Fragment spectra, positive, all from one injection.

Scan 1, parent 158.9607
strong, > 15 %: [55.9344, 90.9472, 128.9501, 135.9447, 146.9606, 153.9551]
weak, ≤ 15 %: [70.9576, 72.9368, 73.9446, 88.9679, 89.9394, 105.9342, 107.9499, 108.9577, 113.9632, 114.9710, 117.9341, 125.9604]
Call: Likely inorganic or metal-containing ion. It comes off at 262 s.

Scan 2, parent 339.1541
strong, > 15 %: [251.1379 [C13H19N2O3+], 265.1535 [C14H21N2O3+], 309.1431 [C15H21N2O5+], 324.1664]
weak, ≤ 15 %: [136.0751, 196.0955, 203.1171, 229.0919, 234.1122, 255.0963, 261.1214, 264.1453, 279.1322, 293.1480 [C15H21N2O4+], 307.1273 [C15H19N2O5+], 321.1418, 322.1273, 339.1566 [precursor]]
Call: Ion formula C16H23N2O6+; adduct and structure open. A better scan would help confirm this. It comes off at 265 s.

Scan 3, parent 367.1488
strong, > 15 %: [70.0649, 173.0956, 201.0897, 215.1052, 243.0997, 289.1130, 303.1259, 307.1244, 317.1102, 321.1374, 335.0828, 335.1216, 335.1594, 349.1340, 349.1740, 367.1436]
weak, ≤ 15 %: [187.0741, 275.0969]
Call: Ion formula probably C17H23N2O7+. A better scan would help confirm this. It comes off at 265 s.

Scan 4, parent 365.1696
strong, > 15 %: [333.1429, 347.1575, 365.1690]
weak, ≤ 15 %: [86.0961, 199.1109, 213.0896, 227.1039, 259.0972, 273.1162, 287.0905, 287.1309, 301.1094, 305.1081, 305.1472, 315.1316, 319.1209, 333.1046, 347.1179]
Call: Ion formula C18H25N2O6+; adduct and structure open. It comes off at 265 s.

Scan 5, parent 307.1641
strong, > 15 %: [275.1379 [C15H19N2O3+], 307.1646 [precursor]]
weak, ≤ 15 %: [145.1006 [C11H13+], 159.0801 [C11H11O+], 173.0950 [C12H13O+], 187.0730, 201.0888, 229.0862 [C14H13O3+], 230.0804 [C13H12NO3+], 233.1273 [C13H17N2O2+], 247.1057, 247.1462, 261.1195, 262.1060 [C14H16NO4+], 275.1013, 289.1160, 289.1528, 290.1011]
Call: Ion C16H23N2O4+, likely [M+H]+ of C16H22N2O4; structure open. It comes off at 266 s.

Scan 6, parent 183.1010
strong, > 15 %: [79.0539 [C6H7+], 93.0695 [C7H9+], 95.0487 [C6H7O+], 95.0851 [C7H11+], 99.0436 [C5H7O2+], 109.0643 [C7H9O+], 109.1007 [C8H13+], 119.0850 [C9H11+], 123.0435 [C7H7O2+], 123.0798 [C8H11O+], 132.9581, 137.0955 [C9H13O+], 147.0798 [C10H11O+], 151.0385, 155.9739, 165.0902 [C10H13O2+], 177.9555, 183.1007 [precursor]]
Call: Ion formula C10H15O3+; adduct and structure open. A better scan would help confirm this. It comes off at 266 s.

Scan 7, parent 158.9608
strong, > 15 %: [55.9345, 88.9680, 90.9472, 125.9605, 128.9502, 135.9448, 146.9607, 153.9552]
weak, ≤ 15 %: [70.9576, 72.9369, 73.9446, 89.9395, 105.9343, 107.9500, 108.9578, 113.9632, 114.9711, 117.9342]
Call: Likely inorganic or metal-containing ion. It comes off at 268 s.

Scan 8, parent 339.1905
strong, > 15 %: [251.1379 [C13H19N2O3+], 324.1665 [C16H24N2O5+•], 339.1908 [precursor]]
weak, ≤ 15 %: [124.0751 [C7H10NO+], 142.0969, 173.0951 [C12H13O+], 187.0752, 210.1594, 215.1047, 234.1113 [C13H16NO3+], 261.1132, 265.1534 [C14H21N2O3+], 279.1320, 293.1474, 307.1269, 307.1725, 309.1429 [C15H21N2O5+], 321.1409]
Call: Ion formula probably C17H27N2O5+. A better scan would help confirm this. It comes off at 269 s.

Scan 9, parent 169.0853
strong, > 15 %: [81.0695 [C6H9+], 95.0487 [C6H7O+], 95.0850 [C7H11+], 109.0643 [C7H9O+], 123.0798 [C8H11O+], 151.0383, 151.0746 [C9H11O2+], 169.0851 [precursor]]
weak, ≤ 15 %: [67.0540 [C5H7+], 79.0539 [C6H7+], 85.0280 [C4H5O2+], 105.0694 [C8H9+], 109.0279 [C6H5O2+], 109.1007, 111.0435 [C6H7O2+], 127.0748 [C7H11O2+], 137.0591 [C8H9O2+], 141.0905 [C8H13O2+]]
Call: Ion C9H13O3+, likely [M+H]+ of C9H12O3; structure open. It comes off at 271 s.

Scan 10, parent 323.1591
strong, > 15 %: [116.0701 [C5H10NO2+], 120.0803 [C8H10N+], 144.0649 [C6H10NO3+], 176.0911 [C7H14NO4+], 264.1219 [C14H18NO4+], 291.1320, 323.1582 [precursor]]
weak, ≤ 15 %: [84.0440 [C4H6NO+], 175.0744 [C11H11O2+], 189.0894, 203.1051 [C13H15O2+], 217.0841, 231.1013 [C14H15O3+], 263.0982, 263.1358, 277.1082, 305.1061, 305.1450]
Call: [M+H]+ of C16H22N2O5; a weak lead is COC(=O)CCC(NC(=O)C(N)Cc1ccccc1)C(=O)OC or something close to it. Likely class: Carboxylic acids and derivatives. It comes off at 273 s.
Candidates for C16H22N2O5 [M+H]+, with the chance of each: COC(=O)CCC(NC(=O)C(N)Cc1ccccc1)C(=O)OC: 0.69; something else: 0.31

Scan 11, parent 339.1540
strong, > 15 %: [262.1061 [C14H16NO4+], 279.1319, 289.1148, 307.1275 [C15H19N2O5+], 321.1413, 322.1266 [C16H20NO6+], 339.1528 [precursor]]
weak, ≤ 15 %: [95.0488 [C6H7O+], 173.0956 [C12H13O+], 189.0900 [C12H13O2+], 201.0892, 215.1052 [C14H15O2+], 219.1012 [C13H15O3+], 243.0996, 261.1096, 265.1159, 294.1319 [C15H20NO5+], 307.1658]
Call: Ion formula probably C16H23N2O6+. A better scan would help confirm this. It comes off at 273 s.

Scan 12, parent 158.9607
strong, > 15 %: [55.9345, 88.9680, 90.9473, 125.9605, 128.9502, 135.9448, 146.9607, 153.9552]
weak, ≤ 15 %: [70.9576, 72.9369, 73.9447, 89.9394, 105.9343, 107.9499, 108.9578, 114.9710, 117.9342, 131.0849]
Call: Likely inorganic or metal-containing ion. It comes off at 274 s.

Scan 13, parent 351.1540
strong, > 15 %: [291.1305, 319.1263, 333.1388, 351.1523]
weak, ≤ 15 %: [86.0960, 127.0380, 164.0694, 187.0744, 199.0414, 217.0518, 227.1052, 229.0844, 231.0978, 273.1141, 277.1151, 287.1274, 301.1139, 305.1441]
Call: Ion formula C17H23N2O6+; adduct and structure open. A better scan would help confirm this. It comes off at 275 s.

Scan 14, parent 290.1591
strong, > 15 %: [84.0440 [C4H6NO+], 86.0960 [C5H12N+], 87.0992, 99.0436 [C5H7O2+], 146.1169 [C7H16NO2+], 147.1205, 273.1519]
weak, ≤ 15 %: [85.0472, 101.0593, 116.0700, 117.0735, 127.0748, 144.0649 [C6H10NO3+], 145.0686, 169.0851 [C9H13O3+], 185.1356, 212.1267, 213.1306]
Call: Ion formula probably C13H24NO6+. It comes off at 276 s.

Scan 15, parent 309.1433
strong, > 15 %: [86.0960 [C5H12N+], 136.0751 [C8H10NO+], 179.0693 [C10H11O3+], 196.0961 [C10H14NO3+], 236.1140 [C12H16N2O3+•], 277.1170 [C14H17N2O4+], 309.1428 [precursor]]
weak, ≤ 15 %: [120.0804 [C8H10N+], 137.0593 [C8H9O2+], 175.0742 [C11H11O2+], 180.1010 [C10H14NO2+], 189.0891, 203.1045, 204.0876, 249.1213, 265.2347, 277.1537, 291.1299]
Call: Ion C15H21N2O5+, likely [M+H]+ of C15H20N2O5; structure open. Likely class: Carboxylic acids and derivatives. It comes off at 277 s.

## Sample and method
Source given for the study: environmental samples
Method: laboratory 16
Material: algae extract 45% in marine DOM
Extract: PPL solid-phase extraction
Study: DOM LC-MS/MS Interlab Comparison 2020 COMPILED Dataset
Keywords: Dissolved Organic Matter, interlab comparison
